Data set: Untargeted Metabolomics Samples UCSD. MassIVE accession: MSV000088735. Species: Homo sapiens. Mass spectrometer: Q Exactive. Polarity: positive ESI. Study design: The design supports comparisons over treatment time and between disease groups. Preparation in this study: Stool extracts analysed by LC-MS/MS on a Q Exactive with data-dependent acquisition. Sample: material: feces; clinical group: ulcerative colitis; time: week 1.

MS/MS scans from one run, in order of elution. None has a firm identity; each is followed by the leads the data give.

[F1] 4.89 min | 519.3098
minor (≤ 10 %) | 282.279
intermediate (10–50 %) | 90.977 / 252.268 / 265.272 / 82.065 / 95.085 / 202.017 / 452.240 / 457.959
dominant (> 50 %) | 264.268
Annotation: Best ion formula, uncertain: C25H47N2O7S+. Estimated probability 0.57.
Peak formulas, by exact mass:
  82.065 C5H8N+
  95.085 C7H11+
  202.017 C7H8NO4S+
  252.268 C17H34N+
  264.268 C18H34N+
  282.279 C18H36NO+

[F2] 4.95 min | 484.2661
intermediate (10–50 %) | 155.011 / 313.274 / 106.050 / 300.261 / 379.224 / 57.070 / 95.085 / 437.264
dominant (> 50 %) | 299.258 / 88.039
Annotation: A weak lead: LPS 15:0, C21H42NO9P, [M+H]+. Estimated probability 0.64.
Peak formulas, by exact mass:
  57.070 C4H9+
  88.039 C3H6NO2+
  95.085 C7H11+
  106.050 C3H8NO3+
  155.011 C3H8O5P+
  299.258 C18H35O3+
  313.274 C19H37O3+
  379.224 C18H36O6P+

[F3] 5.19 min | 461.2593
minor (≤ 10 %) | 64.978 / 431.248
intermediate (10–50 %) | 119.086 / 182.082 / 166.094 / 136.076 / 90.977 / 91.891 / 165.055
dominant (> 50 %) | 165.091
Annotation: Small ions: 136.076 C8H10NO+, 119.086 C9H11+. Often a marker: 136.076 (tyrosine immonium); isomers are possible.

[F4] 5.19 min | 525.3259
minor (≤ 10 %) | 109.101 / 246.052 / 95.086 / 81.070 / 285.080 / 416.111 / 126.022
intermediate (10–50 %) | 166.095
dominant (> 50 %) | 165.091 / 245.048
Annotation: Small ions: 165.091 C10H13O2+, 109.101 C8H13+, 95.086 C7H11+, 81.070 C6H9+.

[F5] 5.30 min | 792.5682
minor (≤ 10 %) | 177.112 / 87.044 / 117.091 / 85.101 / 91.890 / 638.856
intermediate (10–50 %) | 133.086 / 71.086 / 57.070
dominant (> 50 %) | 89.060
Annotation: [M+NH4]+ of C38H78O15; a weak lead is CCCCCCCCCCOCCOCCOCCOCCOCCOCCOCCOCCOCCOCCOCCOCCOCCOCCO or something close to it. Likely class: Organooxygen compounds. Estimated probability 0.69.
Chance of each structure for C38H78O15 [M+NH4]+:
  CCCCCCCCCCOCCOCCOCCOCCOCCOCCOCCOCCOCCOCCOCCOCCOCCOCCO: 0.69
  something else: 0.31
Peak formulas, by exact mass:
  57.070 C4H9+
  71.086 C5H11+
  85.101 C6H13+
  87.044 C4H7O2+
  89.060 C4H9O2+
  117.091 C6H13O2+
  133.086 C6H13O3+
  177.112 C8H17O4+

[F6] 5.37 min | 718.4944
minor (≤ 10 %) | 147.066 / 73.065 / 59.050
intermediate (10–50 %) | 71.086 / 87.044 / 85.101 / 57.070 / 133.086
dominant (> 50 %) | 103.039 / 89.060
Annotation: [M+NH4]+ of C34H68O14; probably CCCCCCCCCCOCCOCCOCCOCCOCCOCCOCCOCCOCCOCCOCCOCC(=O)O or a near isomer. Likely class: Carboxylic acids and derivatives. Estimated probability 0.71.
Chance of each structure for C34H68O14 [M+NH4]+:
  CCCCCCCCCCOCCOCCOCCOCCOCCOCCOCCOCCOCCOCCOCCOCC(=O)O: 0.71
  something else: 0.29
Peak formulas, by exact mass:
  57.070 C4H9+
  59.050 C3H7O+
  71.086 C5H11+
  73.065 C4H9O+
  85.101 C6H13+
  87.044 C4H7O2+
  89.060 C4H9O2+
  103.039 C4H7O3+
  133.086 C6H13O3+
  147.066 C6H11O4+

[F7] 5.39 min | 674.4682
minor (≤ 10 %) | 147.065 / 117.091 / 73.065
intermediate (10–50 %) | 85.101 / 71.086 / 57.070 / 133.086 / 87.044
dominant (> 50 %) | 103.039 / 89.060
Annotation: [M+NH4]+ of C32H64O13; a weak lead is CCCCCCCCCCOCCOCCOCCOCCOCCOCCOCCOCCOCCOCCOCC(=O)O or something close to it. Estimated probability 0.64.
Chance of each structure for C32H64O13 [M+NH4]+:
  CCCCCCCCCCOCCOCCOCCOCCOCCOCCOCCOCCOCCOCCOCC(=O)O: 0.64
  something else: 0.36
Peak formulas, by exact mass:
  57.070 C4H9+
  71.086 C5H11+
  73.065 C4H9O+
  85.101 C6H13+
  87.044 C4H7O2+
  89.060 C4H9O2+
  103.039 C4H7O3+
  117.091 C6H13O2+
  133.086 C6H13O3+
  147.065 C6H11O4+

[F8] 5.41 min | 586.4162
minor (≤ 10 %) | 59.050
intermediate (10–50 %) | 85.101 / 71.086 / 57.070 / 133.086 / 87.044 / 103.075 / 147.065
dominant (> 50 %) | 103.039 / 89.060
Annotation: [M+NH4]+ of C28H56O11; a weak lead is CCCCCCCCCCOCCOCCOCCOCCOCCOCCOCCOCCOCC(=O)O or something close to it. Likely class: Carboxylic acids and derivatives. Estimated probability 0.70.
Chance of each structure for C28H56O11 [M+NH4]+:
  CCCCCCCCCCOCCOCCOCCOCCOCCOCCOCCOCCOCC(=O)O: 0.70
  something else: 0.30
Peak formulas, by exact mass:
  57.070 C4H9+
  59.050 C3H7O+
  71.086 C5H11+
  85.101 C6H13+
  87.044 C4H7O2+
  89.060 C4H9O2+
  103.039 C4H7O3+
  103.075 C5H11O2+
  133.086 C6H13O3+
  147.065 C6H11O4+

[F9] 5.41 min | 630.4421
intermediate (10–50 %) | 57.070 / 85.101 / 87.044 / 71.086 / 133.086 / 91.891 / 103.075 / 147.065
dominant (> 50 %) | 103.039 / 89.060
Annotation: [M+NH4]+ of C30H60O12; a weak lead is CCCCCCCCCCOCCOCCOCCOCCOCCOCCOCCOCCOCCOCC(=O)O or something close to it. Likely class: Carboxylic acids and derivatives. Estimated probability 0.68.
Chance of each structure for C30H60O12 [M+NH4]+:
  CCCCCCCCCCOCCOCCOCCOCCOCCOCCOCCOCCOCCOCC(=O)O: 0.68
  something else: 0.32
Peak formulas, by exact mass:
  57.070 C4H9+
  71.086 C5H11+
  85.101 C6H13+
  87.044 C4H7O2+
  89.060 C4H9O2+
  103.039 C4H7O3+
  103.075 C5H11O2+
  133.086 C6H13O3+
  147.065 C6H11O4+

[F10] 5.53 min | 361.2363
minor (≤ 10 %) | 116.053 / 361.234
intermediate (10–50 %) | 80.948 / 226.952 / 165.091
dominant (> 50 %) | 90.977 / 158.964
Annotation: Best ion formula, uncertain: C20H34NaO4+. This ion alone may not settle the call. Much of the strong signal is not assigned to this ion.

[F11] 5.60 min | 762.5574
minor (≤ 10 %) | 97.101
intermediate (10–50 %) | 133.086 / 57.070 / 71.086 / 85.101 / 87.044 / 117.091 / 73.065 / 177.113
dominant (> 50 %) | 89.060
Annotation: Ion C37H80NO14+, likely [M+NH4]+ of C37H76O14; structure open. Likely class: Organooxygen compounds. Estimated probability 0.87.
Chance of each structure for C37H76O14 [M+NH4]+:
  CCCCCCCCCCCOCCOCCOCCOCCOCCOCCOCCOCCOCCOCCOCCOCCOCCO: 0.46
  something else: 0.54
Peak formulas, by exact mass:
  57.070 C4H9+
  71.086 C5H11+
  73.065 C4H9O+
  85.101 C6H13+
  87.044 C4H7O2+
  89.060 C4H9O2+
  97.101 C7H13+
  117.091 C6H13O2+
  133.086 C6H13O3+
  177.113 C8H17O4+

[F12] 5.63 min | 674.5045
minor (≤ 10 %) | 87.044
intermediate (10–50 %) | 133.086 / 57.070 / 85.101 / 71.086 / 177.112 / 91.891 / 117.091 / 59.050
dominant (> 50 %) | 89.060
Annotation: [M+NH4]+ of C33H68O12; a weak lead is CCCCCCCCCCCOCCOCCOCCOCCOCCOCCOCCOCCOCCOCCOCCO or something close to it. Likely class: Organooxygen compounds. Estimated probability 0.64.
Chance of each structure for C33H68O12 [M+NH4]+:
  CCCCCCCCCCCOCCOCCOCCOCCOCCOCCOCCOCCOCCOCCOCCO: 0.64
  something else: 0.36
Peak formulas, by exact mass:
  57.070 C4H9+
  59.050 C3H7O+
  71.086 C5H11+
  85.101 C6H13+
  87.044 C4H7O2+
  89.060 C4H9O2+
  117.091 C6H13O2+
  133.086 C6H13O3+
  177.112 C8H17O4+

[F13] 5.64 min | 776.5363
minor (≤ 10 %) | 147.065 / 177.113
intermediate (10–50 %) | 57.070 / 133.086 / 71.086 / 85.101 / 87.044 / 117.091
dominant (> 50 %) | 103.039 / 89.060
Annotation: Small ions: 147.065 C6H11O4+, 133.086 C6H13O3+, 117.091 C6H13O2+, 103.039 C4H7O3+, 89.060 C4H9O2+, 87.044 C4H7O2+, 85.101 C6H13+, 71.086 C5H11+, 57.070 C4H9+. Often a marker: 133.086 (polyethylene glycol unit), 89.060 (polyethylene glycol unit); isomers are possible.

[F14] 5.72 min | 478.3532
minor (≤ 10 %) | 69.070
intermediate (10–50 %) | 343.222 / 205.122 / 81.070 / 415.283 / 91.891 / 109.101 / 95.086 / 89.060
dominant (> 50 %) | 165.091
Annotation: Best ion formula, uncertain: C28H48NO5+. Estimated probability 0.81.
Peak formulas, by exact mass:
  69.070 C5H9+
  81.070 C6H9+
  95.086 C7H11+
  109.101 C8H13+
  165.091 C10H13O2+
  205.122 C13H17O2+
  415.283 C26H39O4+

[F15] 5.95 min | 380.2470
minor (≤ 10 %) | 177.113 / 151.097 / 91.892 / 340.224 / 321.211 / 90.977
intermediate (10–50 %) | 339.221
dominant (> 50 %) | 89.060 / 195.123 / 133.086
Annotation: Ranked ion formulas (unconfirmed): C18H38NO5S+ (74% of fragment height). Small ions: 151.097 C6H15O4+, 133.086 C6H13O3+, 89.060 C4H9O2+. Often a marker: 133.086 (polyethylene glycol unit), 89.060 (polyethylene glycol unit); isomers are possible.

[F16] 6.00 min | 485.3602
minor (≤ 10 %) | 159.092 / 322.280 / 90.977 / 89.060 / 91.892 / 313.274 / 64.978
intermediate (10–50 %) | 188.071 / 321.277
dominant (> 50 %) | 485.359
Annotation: Ion formula C29H50NaO4+; adduct and structure open. This ion alone may not settle the call.

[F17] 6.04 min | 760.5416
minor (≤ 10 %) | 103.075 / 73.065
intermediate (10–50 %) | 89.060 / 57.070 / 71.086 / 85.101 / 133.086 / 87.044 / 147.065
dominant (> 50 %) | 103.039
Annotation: [M+NH4]+ of C37H74O14; a weak lead is CCCCCCCCCCCCCOCCOCCOCCOCCOCCOCCOCCOCCOCCOCCOCCOCC(=O)O or something close to it. Likely class: Carboxylic acids and derivatives. Estimated probability 0.57.
Chance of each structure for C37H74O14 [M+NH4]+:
  CCCCCCCCCCCCCOCCOCCOCCOCCOCCOCCOCCOCCOCCOCCOCCOCC(=O)O: 0.57
  something else: 0.43
Peak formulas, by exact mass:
  57.070 C4H9+
  71.086 C5H11+
  73.065 C4H9O+
  85.101 C6H13+
  87.044 C4H7O2+
  89.060 C4H9O2+
  103.039 C4H7O3+
  103.075 C5H11O2+
  133.086 C6H13O3+
  147.065 C6H11O4+

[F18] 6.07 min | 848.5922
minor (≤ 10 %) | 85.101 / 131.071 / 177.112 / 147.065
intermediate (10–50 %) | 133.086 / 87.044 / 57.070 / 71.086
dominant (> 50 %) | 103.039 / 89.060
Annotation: Ion C41H86NO16+, likely [M+NH4]+ of C41H82O16; structure open. Likely class: Carboxylic acids and derivatives. Estimated probability 0.78.
Chance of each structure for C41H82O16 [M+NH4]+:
  CCCCCCCCCCCCCOCCOCCOCCOCCOCCOCCOCCOCCOCCOCCOCCOCCOCCOCC(=O)O (in silico): 0.09
  CCCCCCCCCCCCCOC(=O)COCCOCCOCCOCCOCCOCCOCCOCCOCCOCCOCCOCCOCCO (in silico): 0.03
  something else: 0.88
Peak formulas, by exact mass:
  57.070 C4H9+
  71.086 C5H11+
  85.101 C6H13+
  87.044 C4H7O2+
  89.060 C4H9O2+
  103.039 C4H7O3+
  131.071 C6H11O3+
  133.086 C6H13O3+
  147.065 C6H11O4+
  177.112 C8H17O4+

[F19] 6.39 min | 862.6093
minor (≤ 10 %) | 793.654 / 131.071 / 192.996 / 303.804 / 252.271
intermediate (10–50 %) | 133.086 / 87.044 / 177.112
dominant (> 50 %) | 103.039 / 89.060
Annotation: Small ions: 133.086 C6H13O3+, 131.071 C6H11O3+, 103.039 C4H7O3+, 89.060 C4H9O2+, 87.044 C4H7O2+. Often a marker: 133.086 (polyethylene glycol unit), 89.060 (polyethylene glycol unit); isomers are possible.

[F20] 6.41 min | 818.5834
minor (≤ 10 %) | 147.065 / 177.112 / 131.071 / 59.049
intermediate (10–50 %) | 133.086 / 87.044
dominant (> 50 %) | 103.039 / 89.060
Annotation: Best ion formula, uncertain: C40H84NO15+. This spectrum alone may not be enough to confirm it. Estimated probability 0.51.
Chance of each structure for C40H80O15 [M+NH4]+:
  CCCCCCCCCCCCCC(=O)OCCOCCOCCOCCOCCOCCOCCOCCOCCOCCOCCOCCOCCO: 0.35
  something else: 0.65
Peak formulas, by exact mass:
  59.049 C3H7O+
  87.044 C4H7O2+
  89.060 C4H9O2+
  103.039 C4H7O3+
  131.071 C6H11O3+
  133.086 C6H13O3+
  147.065 C6H11O4+
  177.112 C8H17O4+

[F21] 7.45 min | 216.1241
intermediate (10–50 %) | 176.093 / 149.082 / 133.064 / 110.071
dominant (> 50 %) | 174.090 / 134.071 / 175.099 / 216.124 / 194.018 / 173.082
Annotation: Best ion formula, uncertain: C11H14N5+. This spectrum alone may not be enough to confirm it. Estimated probability 0.80.
Peak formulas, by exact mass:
  110.071 C5H8N3+
  133.064 C7H7N3+•
  134.071 C7H8N3+
  149.082 C7H9N4+
  173.082 C9H9N4+
  174.090 C9H10N4+•
  175.099 C9H11N4+
  176.093 C8H10N5+
  216.124 precursor

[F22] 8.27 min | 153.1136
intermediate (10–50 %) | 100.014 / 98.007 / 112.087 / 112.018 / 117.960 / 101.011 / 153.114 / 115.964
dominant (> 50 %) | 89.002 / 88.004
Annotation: Ion formula C7H13N4+; adduct and structure open. This scan alone may not settle the call. Much of the strong signal is not assigned to this ion.

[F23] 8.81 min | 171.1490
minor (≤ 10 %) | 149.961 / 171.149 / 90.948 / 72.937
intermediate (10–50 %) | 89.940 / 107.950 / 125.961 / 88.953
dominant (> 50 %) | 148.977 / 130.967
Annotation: Best ion formula, uncertain: C9H19N2O+. This spectrum alone may not be enough to confirm it. Much of the strong signal is not assigned to this ion.
